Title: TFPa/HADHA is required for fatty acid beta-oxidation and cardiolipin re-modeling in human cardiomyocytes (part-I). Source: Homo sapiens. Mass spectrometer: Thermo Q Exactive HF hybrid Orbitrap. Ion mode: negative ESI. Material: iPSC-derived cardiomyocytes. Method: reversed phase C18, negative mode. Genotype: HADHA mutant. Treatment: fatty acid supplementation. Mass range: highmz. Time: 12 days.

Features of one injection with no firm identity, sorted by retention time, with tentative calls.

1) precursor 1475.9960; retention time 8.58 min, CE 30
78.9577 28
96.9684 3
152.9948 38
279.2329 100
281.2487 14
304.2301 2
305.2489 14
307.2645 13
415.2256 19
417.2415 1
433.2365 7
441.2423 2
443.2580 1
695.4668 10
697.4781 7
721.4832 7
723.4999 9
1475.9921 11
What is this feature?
A weak lead: CL 74:8, C83H146O17P2, [M-H]-. A better scan would help confirm this.
Peak assignments: m/z 1475.9921 C83H145O17P2- precursor; m/z 415.2256 C21H36O6P-; m/z 307.2645 C20H35O2-; m/z 305.2489 C20H33O2-; m/z 281.2487 C18H33O2-; m/z 279.2329 C18H31O2-; m/z 152.9948 C3H6O5P-

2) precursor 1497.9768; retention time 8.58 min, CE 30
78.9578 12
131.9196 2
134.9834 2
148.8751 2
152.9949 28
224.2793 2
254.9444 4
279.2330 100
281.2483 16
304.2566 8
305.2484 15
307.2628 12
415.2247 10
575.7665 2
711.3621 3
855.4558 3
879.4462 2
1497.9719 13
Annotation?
A weak lead: CL 74:8, C83H146O17P2, [M+Na-2H]-. Another ion of the same compound would help confirm this.
Peak assignments: m/z 1497.9719 C83H144NaO17P2- precursor; m/z 305.2484 C20H33O2-; m/z 281.2483 C18H33O2-; m/z 279.2330 C18H31O2-

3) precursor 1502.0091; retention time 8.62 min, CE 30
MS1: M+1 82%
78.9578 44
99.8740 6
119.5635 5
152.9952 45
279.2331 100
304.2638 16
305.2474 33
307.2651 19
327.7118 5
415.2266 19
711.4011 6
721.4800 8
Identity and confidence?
Tentative composition C85H145O17P2-. The selected precursor is its M+2 isotope peak.

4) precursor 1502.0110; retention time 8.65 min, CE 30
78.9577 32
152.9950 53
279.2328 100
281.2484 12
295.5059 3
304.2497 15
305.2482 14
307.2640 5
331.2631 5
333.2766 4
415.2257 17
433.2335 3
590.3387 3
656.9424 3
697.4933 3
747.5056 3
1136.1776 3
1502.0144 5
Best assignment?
Tentative composition C85H147O17P2-.
Peak assignments: m/z 1502.0144 C85H147O17P2- precursor; m/z 415.2257 C21H36O6P-; m/z 331.2631 C22H35O2-; m/z 307.2640 C20H35O2-; m/z 305.2482 C20H33O2-; m/z 281.2484 C18H33O2-; m/z 279.2328 C18H31O2-; m/z 152.9950 C3H6O5P-

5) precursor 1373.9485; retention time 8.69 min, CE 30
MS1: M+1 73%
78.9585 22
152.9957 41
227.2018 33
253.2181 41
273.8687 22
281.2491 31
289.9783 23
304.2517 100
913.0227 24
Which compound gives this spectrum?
Tentative composition C75H139O17P2-. A better scan would help confirm this.
Peak assignments: m/z 281.2491 C18H33O2-; m/z 253.2181 C16H29O2-; m/z 227.2018 C14H27O2-; m/z 152.9957 C3H6O5P-; m/z 78.9585 O3P-

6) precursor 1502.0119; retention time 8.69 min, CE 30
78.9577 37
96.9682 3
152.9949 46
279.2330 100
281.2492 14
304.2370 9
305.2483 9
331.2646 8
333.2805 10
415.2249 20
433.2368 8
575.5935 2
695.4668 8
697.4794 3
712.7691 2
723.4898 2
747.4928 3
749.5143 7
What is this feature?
Tentative composition C85H147O17P2-.
Peak assignments: m/z 415.2249 C21H36O6P-; m/z 333.2805 C22H37O2-; m/z 331.2646 C22H35O2-; m/z 305.2483 C20H33O2-; m/z 281.2492 C18H33O2-; m/z 279.2330 C18H31O2-; m/z 152.9949 C3H6O5P-

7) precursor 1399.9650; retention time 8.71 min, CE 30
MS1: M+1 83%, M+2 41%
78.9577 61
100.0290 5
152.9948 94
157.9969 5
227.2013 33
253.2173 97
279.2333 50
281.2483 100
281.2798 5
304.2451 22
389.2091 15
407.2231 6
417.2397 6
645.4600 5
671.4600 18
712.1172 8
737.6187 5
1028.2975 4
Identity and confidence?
Tentative composition C77H141O17P2-.
Peak assignments: m/z 417.2397 C21H38O6P-; m/z 407.2231 C26H31O4-; m/z 389.2091 C19H34O6P-; m/z 281.2483 C18H33O2-; m/z 279.2333 C18H31O2-; m/z 253.2173 C16H29O2-; m/z 227.2013 C14H27O2-; m/z 152.9948 C3H6O5P-

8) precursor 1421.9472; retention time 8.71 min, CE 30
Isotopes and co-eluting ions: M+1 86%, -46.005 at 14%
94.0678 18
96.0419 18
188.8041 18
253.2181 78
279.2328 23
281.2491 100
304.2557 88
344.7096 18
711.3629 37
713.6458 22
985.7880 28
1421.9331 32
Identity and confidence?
Tentative composition C77H140NaO17P2-. Another ion of the same compound would help confirm this.
Peak assignments: m/z 1421.9331 C77H140NaO17P2- precursor; m/z 281.2491 C18H33O2-; m/z 279.2328 C18H31O2-; m/z 253.2181 C16H29O2-

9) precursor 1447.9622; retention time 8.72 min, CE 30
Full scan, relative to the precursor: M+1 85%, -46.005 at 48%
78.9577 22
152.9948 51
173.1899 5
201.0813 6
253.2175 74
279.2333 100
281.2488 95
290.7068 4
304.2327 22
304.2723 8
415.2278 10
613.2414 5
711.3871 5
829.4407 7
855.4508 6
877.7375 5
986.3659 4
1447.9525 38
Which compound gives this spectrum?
Tentative composition C79H142NaO17P2-. Another ion of the same compound would help confirm this.
Peak assignments: m/z 1447.9525 C79H142NaO17P2- precursor; m/z 415.2278 C28H31O3-; m/z 281.2488 C18H33O2-; m/z 279.2333 C18H31O2-; m/z 253.2175 C16H29O2-

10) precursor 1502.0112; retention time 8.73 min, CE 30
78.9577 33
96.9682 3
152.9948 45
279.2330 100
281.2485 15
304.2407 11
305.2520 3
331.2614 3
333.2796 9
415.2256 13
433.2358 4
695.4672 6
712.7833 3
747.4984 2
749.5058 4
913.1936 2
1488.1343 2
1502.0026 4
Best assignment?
Tentative composition C85H147O17P2-.
Peak assignments: m/z 1502.0026 C85H147O17P2- precursor; m/z 415.2256 C21H36O6P-; m/z 333.2796 C22H37O2-; m/z 304.2407 C20H32O2-•; m/z 281.2485 C18H33O2-; m/z 279.2330 C18H31O2-; m/z 152.9948 C3H6O5P-

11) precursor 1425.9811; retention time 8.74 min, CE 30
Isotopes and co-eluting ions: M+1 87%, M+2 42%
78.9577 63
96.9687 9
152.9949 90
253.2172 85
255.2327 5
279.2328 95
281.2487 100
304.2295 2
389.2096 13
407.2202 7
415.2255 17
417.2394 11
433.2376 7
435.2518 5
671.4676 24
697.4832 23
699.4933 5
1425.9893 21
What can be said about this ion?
Tentative composition C79H143O17P2-. Class: Glycerophospholipids.
Peak assignments: m/z 1425.9893 C79H143O17P2- precursor; m/z 435.2518 C21H40O7P-; m/z 417.2394 C21H38O6P-; m/z 415.2255 C21H36O6P-; m/z 407.2202 C19H36O7P-; m/z 389.2096 C19H34O6P-; m/z 281.2487 C18H33O2-; m/z 279.2328 C18H31O2-; m/z 255.2327 C16H31O2-; m/z 253.2172 C16H29O2-; m/z 152.9949 C3H6O5P-; m/z 96.9687 H2O4P-

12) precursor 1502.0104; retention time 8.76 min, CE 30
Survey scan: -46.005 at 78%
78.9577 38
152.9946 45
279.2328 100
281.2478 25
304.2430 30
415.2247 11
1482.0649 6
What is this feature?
Tentative composition C85H147O17P2-.
Peak assignments: m/z 415.2247 C21H36O6P-; m/z 281.2478 C18H33O2-; m/z 279.2328 C18H31O2-

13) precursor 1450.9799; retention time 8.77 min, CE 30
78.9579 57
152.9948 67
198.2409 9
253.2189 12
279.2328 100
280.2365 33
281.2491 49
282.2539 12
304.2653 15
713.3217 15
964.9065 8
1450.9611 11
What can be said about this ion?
Tentative composition C81H143O17P2-. The selected precursor is its M+1 isotope peak.

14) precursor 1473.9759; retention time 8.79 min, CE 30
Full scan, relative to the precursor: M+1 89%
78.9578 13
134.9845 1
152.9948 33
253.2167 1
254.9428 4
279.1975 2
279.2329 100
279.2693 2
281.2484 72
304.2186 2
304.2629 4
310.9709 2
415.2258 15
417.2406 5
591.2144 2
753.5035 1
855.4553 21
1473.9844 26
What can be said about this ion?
Tentative composition C83H143O17P2-.
Peak assignments: m/z 1473.9844 C83H143O17P2- precursor; m/z 417.2406 C21H38O6P-; m/z 281.2484 C18H33O2-; m/z 279.2329 C18H31O2-

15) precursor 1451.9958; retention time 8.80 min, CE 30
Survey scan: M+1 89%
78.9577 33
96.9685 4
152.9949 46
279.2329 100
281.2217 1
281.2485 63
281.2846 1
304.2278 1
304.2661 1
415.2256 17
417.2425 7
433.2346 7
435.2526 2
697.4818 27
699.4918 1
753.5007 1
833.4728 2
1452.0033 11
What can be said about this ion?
Tentative composition C81H145O17P2-.
Peak assignments: m/z 1452.0033 C81H145O17P2- precursor; m/z 433.2346 C21H38O7P-; m/z 415.2256 C21H36O6P-; m/z 281.2485 C18H33O2-; m/z 279.2329 C18H31O2-; m/z 152.9949 C3H6O5P-

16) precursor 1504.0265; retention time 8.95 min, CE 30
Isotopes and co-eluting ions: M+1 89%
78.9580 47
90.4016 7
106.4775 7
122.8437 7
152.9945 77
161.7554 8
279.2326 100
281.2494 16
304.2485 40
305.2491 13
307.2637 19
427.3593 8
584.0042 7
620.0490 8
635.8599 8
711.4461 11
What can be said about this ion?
Tentative composition C85H149O17P2-.

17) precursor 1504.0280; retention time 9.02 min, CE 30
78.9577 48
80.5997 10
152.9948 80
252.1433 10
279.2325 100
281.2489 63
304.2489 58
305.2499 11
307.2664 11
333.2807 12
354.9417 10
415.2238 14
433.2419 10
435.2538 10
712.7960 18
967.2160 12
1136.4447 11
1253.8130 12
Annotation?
Tentative composition C85H149O17P2-.

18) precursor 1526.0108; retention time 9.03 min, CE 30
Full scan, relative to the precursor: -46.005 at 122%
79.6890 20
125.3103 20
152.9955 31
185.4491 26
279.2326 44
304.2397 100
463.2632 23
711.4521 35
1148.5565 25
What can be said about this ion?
Tentative composition C87H147O17P2-.
Peak assignments: m/z 304.2397 C20H32O2-•; m/z 279.2326 C18H31O2-; m/z 152.9955 C3H6O5P-

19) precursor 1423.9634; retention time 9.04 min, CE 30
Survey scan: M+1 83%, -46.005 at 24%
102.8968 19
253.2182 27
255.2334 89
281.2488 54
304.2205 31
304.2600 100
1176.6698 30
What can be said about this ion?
Tentative composition C79H141O17P2-.
Peak assignments: m/z 304.2205 C23H28-•; m/z 281.2488 C18H33O2-; m/z 255.2334 C16H31O2-; m/z 253.2182 C16H29O2-

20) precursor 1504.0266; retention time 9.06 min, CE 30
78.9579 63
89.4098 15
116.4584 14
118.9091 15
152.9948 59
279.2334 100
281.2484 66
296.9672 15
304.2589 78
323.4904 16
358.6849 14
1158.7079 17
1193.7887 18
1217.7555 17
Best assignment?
Tentative composition C85H149O17P2-.
Peak assignments: m/z 1217.7555 C64H115O17P2-; m/z 1158.7079 C61H108O16P2-•; m/z 281.2484 C18H33O2-; m/z 279.2334 C18H31O2-; m/z 152.9948 C3H6O5P-

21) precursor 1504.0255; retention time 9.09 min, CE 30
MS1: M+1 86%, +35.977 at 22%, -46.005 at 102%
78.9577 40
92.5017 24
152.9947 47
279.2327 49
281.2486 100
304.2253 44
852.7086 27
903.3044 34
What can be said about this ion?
Tentative composition C85H149O17P2-.
Peak assignments: m/z 281.2486 C18H33O2-; m/z 279.2327 C18H31O2-

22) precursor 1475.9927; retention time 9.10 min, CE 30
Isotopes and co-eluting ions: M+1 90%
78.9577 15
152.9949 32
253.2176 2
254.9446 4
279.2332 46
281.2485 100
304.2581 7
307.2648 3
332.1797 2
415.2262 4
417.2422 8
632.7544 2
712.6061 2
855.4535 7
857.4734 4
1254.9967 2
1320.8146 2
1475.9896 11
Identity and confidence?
Tentative composition C83H145O17P2-.
Peak assignments: m/z 1475.9896 C83H145O17P2- precursor; m/z 281.2485 C18H33O2-; m/z 279.2332 C18H31O2-; m/z 152.9949 C3H6O5P-

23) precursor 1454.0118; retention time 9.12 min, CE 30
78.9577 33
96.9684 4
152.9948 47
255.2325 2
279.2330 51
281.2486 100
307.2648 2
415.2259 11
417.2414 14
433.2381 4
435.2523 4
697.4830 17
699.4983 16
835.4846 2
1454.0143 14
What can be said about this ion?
Ion C81H147O17P2-, likely [M-H]- of C81H148O17P2; structure open. Class: Glycerophospholipids. A better scan would help confirm this.
Peak assignments: m/z 1454.0143 C81H147O17P2- precursor; m/z 281.2486 C18H33O2-; m/z 279.2330 C18H31O2-; m/z 152.9948 C3H6O5P-

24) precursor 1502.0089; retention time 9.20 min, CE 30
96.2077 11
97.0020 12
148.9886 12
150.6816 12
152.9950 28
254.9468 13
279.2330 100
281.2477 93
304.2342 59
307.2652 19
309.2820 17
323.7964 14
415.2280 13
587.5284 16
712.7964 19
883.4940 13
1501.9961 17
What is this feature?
Tentative composition C85H147O17P2-.
Peak assignments: m/z 1501.9961 C85H147O17P2- precursor; m/z 415.2280 C28H31O3-; m/z 307.2652 C20H35O2-; m/z 281.2477 C18H33O2-; m/z 279.2330 C18H31O2-; m/z 152.9950 C3H6O5P-

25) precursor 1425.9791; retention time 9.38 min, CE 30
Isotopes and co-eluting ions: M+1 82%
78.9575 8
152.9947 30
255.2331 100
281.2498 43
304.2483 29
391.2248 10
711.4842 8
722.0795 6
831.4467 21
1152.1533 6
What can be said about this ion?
A weak lead: CL 70:5, C79H144O17P2, [M-H]-. A better scan would help confirm this.
Peak assignments: m/z 391.2248 C19H36O6P-; m/z 281.2498 C18H33O2-; m/z 255.2331 C16H31O2-

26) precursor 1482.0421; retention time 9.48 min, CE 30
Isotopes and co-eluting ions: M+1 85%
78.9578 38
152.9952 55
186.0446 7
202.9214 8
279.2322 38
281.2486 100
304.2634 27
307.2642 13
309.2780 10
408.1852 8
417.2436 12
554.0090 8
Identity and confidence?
Tentative composition C83H151O17P2-.
Peak assignments: m/z 417.2436 C28H33O3-; m/z 307.2642 C20H35O2-; m/z 281.2486 C18H33O2-; m/z 279.2322 C18H31O2-; m/z 152.9952 C3H6O5P-
